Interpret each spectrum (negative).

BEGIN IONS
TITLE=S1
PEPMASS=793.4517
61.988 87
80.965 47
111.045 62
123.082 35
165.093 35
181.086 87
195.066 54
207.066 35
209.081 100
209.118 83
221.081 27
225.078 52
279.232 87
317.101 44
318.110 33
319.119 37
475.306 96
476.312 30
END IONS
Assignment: Low-mass fragments fit 165.093 C10H13O2-, 123.082 C8H11O-, 111.045 C6H7O2-. No confident formula. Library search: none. Collision energy 27.5.

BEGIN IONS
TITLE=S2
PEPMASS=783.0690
145.029 3
173.025 3
185.025 4
201.019 5
203.035 5 C11H7O4-
229.015 14
231.030 3
245.010 3
249.039 3
257.009 11
258.016 4
275.020 31 C13H7O7-
283.998 4
299.991 4
300.999 100
302.002 10
481.063 6
783.068 23 C34H23O22- (precursor)
END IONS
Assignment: Tentatively O=C1OC2C(O)OC3COC(=O)c4cc(O)c(O)c(O)c4-c4c(cc(O)c(O)c4O)C(=O)OC3C2OC(=O)c2cc(O)c(O)c(O)c2-c2cc1c(O)c(O)c2O or a related isomer (C34H24O22, [M-H]-). Class: Tannins. Collision energy 27.5.
Possible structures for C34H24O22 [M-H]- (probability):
  Pedunculagin, O=C1OCC2OC(O)C3OC(=O)c4cc(O)c(O)c(O)c4-c4c(cc(O)c(O)c4O)C(=O)OC3C2OC(=O)c2cc(O)c(O)c(O)c2-c2c1cc(O)c(O)c2O: 35%
  O=C1OCC2OC(O)C3OC(=O)c4cc(O)c(O)c(O)c4-c4c(cc(O)c(O)c4O)C(=O)OC2C3OC(=O)c2cc(O)c(O)c(O)c2-c2c1cc(O)c(O)c2O: 5%
  O=C1OC2C(O)OC3COC(=O)c4cc(O)c(O)c(O)c4-c4c(cc(O)c(O)c4O)C(=O)OC3C2OC(=O)c2cc(O)c(O)c(O)c2-c2cc1c(O)c(O)c2O: 4%
  O=C1OCC2OC3OC(=O)c4cc(O)c(O)c(O)c4-c4c(cc(O)c(O)c4O)C(=O)OC(C3O)C2OC(=O)c2cc(O)c(O)c(O)c2-c2c1cc(O)c(O)c2O: 3%
  none of these: 53%

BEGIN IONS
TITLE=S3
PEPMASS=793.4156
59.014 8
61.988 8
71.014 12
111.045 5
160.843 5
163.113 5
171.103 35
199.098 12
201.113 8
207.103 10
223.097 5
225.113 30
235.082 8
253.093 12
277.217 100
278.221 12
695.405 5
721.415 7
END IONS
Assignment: Low-mass fragments fit 171.103 C9H15O3-, 71.014 C3H3O2-, 59.014 C2H3O2-. No confident formula. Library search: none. Collision energy 27.5.

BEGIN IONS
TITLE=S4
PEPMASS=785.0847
96.960 5
123.009 4
125.025 25 C6H5O3-
169.014 13 C7H5O5-
177.019 5 C9H5O4-
201.020 5
203.035 8 C11H7O4-
229.014 10
231.030 9 C12H7O5-
249.041 19 C12H9O6-
257.009 7
275.020 32 C13H7O7-
276.023 3
300.999 100
302.002 10
419.065 3
483.077 7
785.083 22 C34H25O22- (precursor)
END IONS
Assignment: Ion C34H25O22-, likely [M-H]- of C34H26O22; structure open. Class: Tannins. Collision energy 27.5.
Possible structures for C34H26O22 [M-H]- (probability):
  Tellimagrandin I, O=CC(OC(=O)c1cc(O)c(O)c(O)c1)C(OC(=O)c1cc(O)c(O)c(O)c1)C1OC(=O)c2cc(O)c(O)c(O)c2-c2c(cc(O)c(O)c2O)C(=O)OCC1O: 9%
  O=C(OCC1OC(OC(=O)c2cc(O)c(O)c(O)c2)C(O)C2OC(=O)c3cc(O)c(O)c(O)c3-c3c(cc(O)c(O)c3O)C(=O)OC12)c1cc(O)c(O)c(O)c1: 6%
  none of these: 85%

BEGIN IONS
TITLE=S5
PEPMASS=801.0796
125.024 5 C6H5O3-
201.019 5
229.014 8
231.030 7 C12H7O5-
249.040 5 C12H9O6-
257.009 7
274.012 7
275.020 15 C13H7O7-
285.004 5
299.991 19
300.999 100
302.002 8
425.016 6
613.047 13 C27H17O17- loss of C7H8O6
614.055 5
632.066 22 C27H20O18-•
633.073 33 C27H21O18- loss of C7H4O5
634.077 5
END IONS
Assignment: Tentatively O=C(OC1OC2COC(=O)c3cc(Oc4c(C(=O)O)cc(O)c(O)c4O)c(O)c(O)c3-c3c(cc(O)c(O)c3O)C(=O)OC(C2O)C1O)c1cc(O)c(O)c(O)c1 or a related isomer (C34H26O23, [M-H]-). Class: Tannins. Collision energy 27.5.

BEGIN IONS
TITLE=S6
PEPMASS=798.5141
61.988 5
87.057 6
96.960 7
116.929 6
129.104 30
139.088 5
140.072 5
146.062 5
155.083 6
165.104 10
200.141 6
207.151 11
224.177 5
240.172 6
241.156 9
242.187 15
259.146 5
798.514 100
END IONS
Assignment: Low-mass fragments fit 165.104 C9H13N2O-, 155.083 C7H11N2O2-, 140.072 C7H10NO2-, 139.088 C7H11N2O-, 129.104 C6H13N2O-, 87.057 C3H7N2O-. No confident formula. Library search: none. Collision energy 27.5.

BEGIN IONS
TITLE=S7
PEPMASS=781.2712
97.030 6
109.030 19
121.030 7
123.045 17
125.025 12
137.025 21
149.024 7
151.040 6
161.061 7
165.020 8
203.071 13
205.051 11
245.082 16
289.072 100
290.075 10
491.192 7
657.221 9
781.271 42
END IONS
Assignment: Low-mass fragments fit 125.025 C6H5O3-, 123.045 C7H7O2-, 109.030 C6H5O2-, 97.030 C5H5O2-. No confident formula. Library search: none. Collision energy 27.5.

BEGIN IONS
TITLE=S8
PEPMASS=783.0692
173.024 3
175.040 4
185.025 5
191.036 3
201.019 7
203.035 9 C11H7O4-
229.014 15
231.030 5 C12H7O5-
249.041 6 C12H9O6-
257.009 10
258.017 5
275.020 44 C13H7O7-
283.996 4
299.991 4
300.999 100
302.003 9
481.063 7
783.069 25 C34H23O22- (precursor)
END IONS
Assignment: Tentatively O=C1OC2C(O)OC3COC(=O)c4cc(O)c(O)c(O)c4-c4c(cc(O)c(O)c4O)C(=O)OC3C2OC(=O)c2cc(O)c(O)c(O)c2-c2cc1c(O)c(O)c2O or a related isomer (C34H24O22, [M-H]-). Class: Tannins. Collision energy 27.5.
Possible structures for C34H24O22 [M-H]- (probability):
  Pedunculagin, O=C1OCC2OC(O)C3OC(=O)c4cc(O)c(O)c(O)c4-c4c(cc(O)c(O)c4O)C(=O)OC3C2OC(=O)c2cc(O)c(O)c(O)c2-c2c1cc(O)c(O)c2O: 35%
  O=C1OCC2OC(O)C3OC(=O)c4cc(O)c(O)c(O)c4-c4c(cc(O)c(O)c4O)C(=O)OC2C3OC(=O)c2cc(O)c(O)c(O)c2-c2c1cc(O)c(O)c2O: 5%
  O=C1OC2C(O)OC3COC(=O)c4cc(O)c(O)c(O)c4-c4c(cc(O)c(O)c4O)C(=O)OC3C2OC(=O)c2cc(O)c(O)c(O)c2-c2cc1c(O)c(O)c2O: 4%
  O=C1OCC2OC3OC(=O)c4cc(O)c(O)c(O)c4-c4c(cc(O)c(O)c4O)C(=O)OC(C3O)C2OC(=O)c2cc(O)c(O)c(O)c2-c2c1cc(O)c(O)c2O: 3%
  none of these: 53%

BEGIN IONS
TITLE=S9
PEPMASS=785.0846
123.009 6
125.025 23 C6H5O3-
169.014 15 C7H5O5-
173.025 4
175.040 5 C10H7O3-
201.019 6
203.035 9 C11H7O4-
229.014 15
231.029 11 C12H7O5-
245.010 4
249.041 18 C12H9O6-
257.010 9
275.020 43 C13H7O7-
299.992 4
300.999 100
302.003 10
483.078 4
785.085 41 C34H25O22- (precursor)
END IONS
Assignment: Ion C34H25O22-, likely [M-H]- of C34H26O22; structure open. Class: Tannins. Collision energy 27.5.
Possible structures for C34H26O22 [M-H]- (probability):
  Tellimagrandin I, O=CC(OC(=O)c1cc(O)c(O)c(O)c1)C(OC(=O)c1cc(O)c(O)c(O)c1)C1OC(=O)c2cc(O)c(O)c(O)c2-c2c(cc(O)c(O)c2O)C(=O)OCC1O: 9%
  O=C(OCC1OC(OC(=O)c2cc(O)c(O)c(O)c2)C(O)C2OC(=O)c3cc(O)c(O)c(O)c3-c3c(cc(O)c(O)c3O)C(=O)OC12)c1cc(O)c(O)c(O)c1: 6%
  none of these: 85%

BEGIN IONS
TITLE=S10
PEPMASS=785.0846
123.009 6
125.025 23 C6H5O3-
169.014 15 C7H5O5-
173.025 4
175.040 5 C10H7O3-
201.019 6
203.035 9 C11H7O4-
229.014 15
231.029 11 C12H7O5-
245.010 4
249.041 18 C12H9O6-
257.010 9
275.020 43 C13H7O7-
299.992 4
300.999 100
302.003 10
483.078 4
785.085 41 C34H25O22- (precursor)
END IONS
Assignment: Ion C34H25O22-, likely [M-H]- of C34H26O22; structure open. Class: Tannins. Collision energy 27.5.
Possible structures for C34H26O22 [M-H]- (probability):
  Tellimagrandin I, O=CC(OC(=O)c1cc(O)c(O)c(O)c1)C(OC(=O)c1cc(O)c(O)c(O)c1)C1OC(=O)c2cc(O)c(O)c(O)c2-c2c(cc(O)c(O)c2O)C(=O)OCC1O: 9%
  O=C(OCC1OC(OC(=O)c2cc(O)c(O)c(O)c2)C(O)C2OC(=O)c3cc(O)c(O)c(O)c3-c3c(cc(O)c(O)c3O)C(=O)OC12)c1cc(O)c(O)c(O)c1: 6%
  none of these: 85%

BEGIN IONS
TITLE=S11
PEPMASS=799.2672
69.035 4 C4H5O-
71.014 5 C3H3O2-
95.014 3 C5H3O2-
107.014 16
111.009 5 C5H3O3-
123.009 19
125.025 70 C6H5O3-
139.004 7
140.012 6
151.004 10
168.006 7
169.014 80 C7H5O5-
170.018 3
211.025 4 C9H7O6-
313.057 5 C13H13O9-
373.078 3 C15H17O11-
647.255 13 C29H43O16- loss of C7H4O4
799.267 100 C36H47O20- (precursor)
END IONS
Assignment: Ion C36H47O20-, likely [M-H]- of C36H48O20; structure open. Collision energy 27.5.

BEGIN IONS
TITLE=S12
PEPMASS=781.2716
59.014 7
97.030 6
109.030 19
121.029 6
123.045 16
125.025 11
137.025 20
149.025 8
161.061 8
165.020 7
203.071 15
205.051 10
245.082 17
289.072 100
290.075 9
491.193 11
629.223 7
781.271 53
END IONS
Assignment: Low-mass fragments fit 125.025 C6H5O3-, 123.045 C7H7O2-, 109.030 C6H5O2-, 97.030 C5H5O2-, 59.014 C2H3O2-. No confident formula. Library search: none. Collision energy 27.5.

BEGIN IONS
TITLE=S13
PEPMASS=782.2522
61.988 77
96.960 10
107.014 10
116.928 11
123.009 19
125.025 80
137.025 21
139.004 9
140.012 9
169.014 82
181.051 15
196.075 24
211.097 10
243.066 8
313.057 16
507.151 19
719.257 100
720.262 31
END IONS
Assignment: Low-mass fragments fit 125.025 C6H5O3-. No confident formula. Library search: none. Collision energy 27.5.

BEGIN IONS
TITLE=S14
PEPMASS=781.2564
71.014 4 C3H3O2-
101.025 4 C4H5O3-
107.014 17
111.009 4 C5H3O3-
123.009 19
125.025 75 C6H5O3-
139.004 9
140.012 7
151.004 15
168.007 8
169.014 98 C7H5O5-
170.018 4
211.025 4
271.046 4 C11H11O8-
313.058 4 C13H13O9-
373.079 4 C15H17O11-
629.246 19 C29H41O15- loss of C7H4O4
781.257 100 C36H45O19- (precursor)
END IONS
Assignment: Ion C36H45O19-, likely [M-H]- of C36H46O19; structure open. Collision energy 27.5.

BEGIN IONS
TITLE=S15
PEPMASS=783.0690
95.014 5 C5H3O2-
123.009 11
125.025 4
166.999 9
229.014 7
242.993 9
257.009 6
270.988 35
271.993 4
275.020 18 C13H7O7-
298.983 50
299.990 19
300.999 100
302.003 9
450.994 38
451.999 7
481.063 15
783.070 12 C34H23O22- (precursor)
END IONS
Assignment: Ion C34H23O22-, likely [M-H]- of C34H24O22; structure open. Collision energy 27.5.
Possible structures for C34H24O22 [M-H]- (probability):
  Iso-Oenothein C, O=C(OC1C(O)C(CO)OC(O)C1OC(=O)c1cc(O)c(O)c(O)c1Oc1c(O)cc2c(=O)oc3c(O)c(O)cc4c(=O)oc1c2c34)c1cc(O)c(O)c(O)c1: 4%
  Oenothein C, O=C(OC1C(O)C(CO)OC(O)C1OC(=O)c1cc(O)c(O)c(O)c1Oc1cc2c(=O)oc3c(O)c(O)cc4c(=O)oc(c1O)c2c34)c1cc(O)c(O)c(O)c1: 4%
  O=CC(OC(=O)c1cc(O)c(O)c(O)c1Oc1cc2c(=O)oc3c(O)c(O)cc4c(=O)oc(c1O)c2c34)C(OC(=O)c1cc(O)c(O)c(O)c1)C(O)C(O)CO: 4%
  none of these: 88%

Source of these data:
Organism listed for the study: Callistemon rigidus
Instrument: Q Exactive
Title: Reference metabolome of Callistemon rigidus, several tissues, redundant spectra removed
